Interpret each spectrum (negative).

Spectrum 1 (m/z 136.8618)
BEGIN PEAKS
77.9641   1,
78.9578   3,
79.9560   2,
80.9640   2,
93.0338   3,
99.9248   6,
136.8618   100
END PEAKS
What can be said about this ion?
Likely inorganic or metal-containing ion. This scan alone may not settle the call. Estimated probability 0.56.

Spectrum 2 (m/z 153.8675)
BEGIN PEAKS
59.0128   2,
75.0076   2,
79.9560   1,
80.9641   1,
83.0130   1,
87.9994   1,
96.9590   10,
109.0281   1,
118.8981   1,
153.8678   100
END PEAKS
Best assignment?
No confident formula. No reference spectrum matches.

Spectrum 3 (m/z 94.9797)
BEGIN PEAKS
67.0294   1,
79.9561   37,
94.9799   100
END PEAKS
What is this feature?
Likely Methanesulfonic acid, CS(=O)(=O)O (CH4O3S, [M-H]-). Estimated probability 0.80.
Possible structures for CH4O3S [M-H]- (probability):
  Methanesulfonic acid, CS(=O)(=O)O, p=0.80
  not listed, p=0.20

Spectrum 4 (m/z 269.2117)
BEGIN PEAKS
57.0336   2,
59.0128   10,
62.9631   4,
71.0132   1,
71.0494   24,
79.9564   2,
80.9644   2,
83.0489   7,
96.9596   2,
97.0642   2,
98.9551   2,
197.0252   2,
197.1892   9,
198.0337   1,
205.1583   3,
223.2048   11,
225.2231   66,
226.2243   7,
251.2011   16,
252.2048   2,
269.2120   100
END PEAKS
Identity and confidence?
Precursor loses H2O to 251.2011, CH2O2 to 223.2048. Fragments with one fitting formula: 59.0128 C2H3O2-. No confident formula. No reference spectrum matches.

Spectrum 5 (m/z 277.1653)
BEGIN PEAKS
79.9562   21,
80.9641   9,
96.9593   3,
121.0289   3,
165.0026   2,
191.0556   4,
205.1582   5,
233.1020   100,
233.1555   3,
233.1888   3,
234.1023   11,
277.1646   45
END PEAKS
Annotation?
Formula candidates: C13H25O6-, score 0.25; C14H21N4O2-, score 0.14. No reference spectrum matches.

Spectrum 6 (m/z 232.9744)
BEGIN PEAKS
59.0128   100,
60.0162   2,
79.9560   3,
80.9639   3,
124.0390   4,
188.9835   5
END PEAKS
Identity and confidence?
Fragments with one fitting formula: 59.0128 C2H3O2-. Formula candidates: C7H5O7S-, score 0.88. The first would be C7H6O7S as [M-H]-. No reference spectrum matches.

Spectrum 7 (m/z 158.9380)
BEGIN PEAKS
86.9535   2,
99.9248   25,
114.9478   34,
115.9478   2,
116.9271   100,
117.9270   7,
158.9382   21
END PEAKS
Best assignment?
Likely metal adduct ion. Estimated probability 0.82.

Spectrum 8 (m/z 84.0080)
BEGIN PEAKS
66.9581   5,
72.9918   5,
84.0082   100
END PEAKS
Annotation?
Tentative composition C3H2NO2-. May be an in-source fragment.

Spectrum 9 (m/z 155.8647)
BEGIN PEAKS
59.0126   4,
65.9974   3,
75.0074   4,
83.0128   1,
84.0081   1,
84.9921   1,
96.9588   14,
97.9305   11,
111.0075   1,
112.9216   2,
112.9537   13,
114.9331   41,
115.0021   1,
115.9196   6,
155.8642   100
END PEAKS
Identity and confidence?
Likely inorganic or metal-containing ion. Estimated probability 0.80.

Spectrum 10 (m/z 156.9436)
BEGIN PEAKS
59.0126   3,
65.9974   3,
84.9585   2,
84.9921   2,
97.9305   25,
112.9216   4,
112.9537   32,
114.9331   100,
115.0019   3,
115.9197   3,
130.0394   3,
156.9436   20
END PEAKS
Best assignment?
Probably not a sample metabolite as such: nickel adduct ion, NiC5H2NNa-. Estimated probability 0.86.

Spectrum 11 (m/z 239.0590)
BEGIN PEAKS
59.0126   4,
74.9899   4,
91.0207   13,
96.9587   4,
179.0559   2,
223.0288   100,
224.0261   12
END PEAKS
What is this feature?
Formula candidates: C9H11N4O2S-, score 0.81. The first would be C9H12N4O2S as [M-H]-. If C9H11N4O2S-: fragment formulas: 223.0288 C8H7N4O2S-, 91.0207 C3H7OS-. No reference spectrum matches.

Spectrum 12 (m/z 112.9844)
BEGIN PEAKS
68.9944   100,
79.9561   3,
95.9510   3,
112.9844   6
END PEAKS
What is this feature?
Likely Trifluoroacetic acid, O=C(O)C(F)(F)F (C2HF3O2, [M-H]-). This scan alone may not settle the call. Estimated probability 0.72.
Possible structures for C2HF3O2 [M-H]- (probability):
  Trifluoroacetic acid, O=C(O)C(F)(F)F, p=0.72
  not listed, p=0.28
Peak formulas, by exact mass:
  m/z 112.9844 precursor
  m/z 68.9944 CF3- (CO2 lost)

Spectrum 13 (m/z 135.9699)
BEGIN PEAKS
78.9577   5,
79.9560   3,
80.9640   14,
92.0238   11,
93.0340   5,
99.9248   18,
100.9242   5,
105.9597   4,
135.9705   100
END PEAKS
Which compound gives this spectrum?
Likely inorganic or metal-containing ion. This scan alone may not settle the call. Estimated probability 0.64.

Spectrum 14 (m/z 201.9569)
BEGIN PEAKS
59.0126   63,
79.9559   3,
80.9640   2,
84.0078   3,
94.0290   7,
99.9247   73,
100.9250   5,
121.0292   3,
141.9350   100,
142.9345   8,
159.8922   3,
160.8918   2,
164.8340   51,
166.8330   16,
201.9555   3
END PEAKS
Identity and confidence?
Likely inorganic or metal-containing ion. Estimated probability 0.80.

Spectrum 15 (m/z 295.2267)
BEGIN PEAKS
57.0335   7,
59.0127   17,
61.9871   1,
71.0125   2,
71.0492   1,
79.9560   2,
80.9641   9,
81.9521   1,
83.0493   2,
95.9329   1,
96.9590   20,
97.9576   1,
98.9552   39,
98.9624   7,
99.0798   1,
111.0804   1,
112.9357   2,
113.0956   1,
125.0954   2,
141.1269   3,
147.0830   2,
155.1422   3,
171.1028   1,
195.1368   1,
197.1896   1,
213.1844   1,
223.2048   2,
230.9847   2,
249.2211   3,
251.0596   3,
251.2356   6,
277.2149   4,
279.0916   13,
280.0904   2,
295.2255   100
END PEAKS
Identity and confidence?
The ion is C18H31O3-.

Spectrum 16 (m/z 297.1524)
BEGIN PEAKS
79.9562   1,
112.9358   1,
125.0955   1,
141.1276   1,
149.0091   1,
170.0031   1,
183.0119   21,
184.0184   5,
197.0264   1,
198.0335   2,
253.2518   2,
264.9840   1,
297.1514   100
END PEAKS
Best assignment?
The ion is C16H25O3S-. This scan alone may not settle the call.

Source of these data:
Source given for the study: Rattus norvegicus
Instrument: Thermo Q Exactive HF-X Orbitrap
Method: negative ion mode, reversed phase HSS T3
Sample: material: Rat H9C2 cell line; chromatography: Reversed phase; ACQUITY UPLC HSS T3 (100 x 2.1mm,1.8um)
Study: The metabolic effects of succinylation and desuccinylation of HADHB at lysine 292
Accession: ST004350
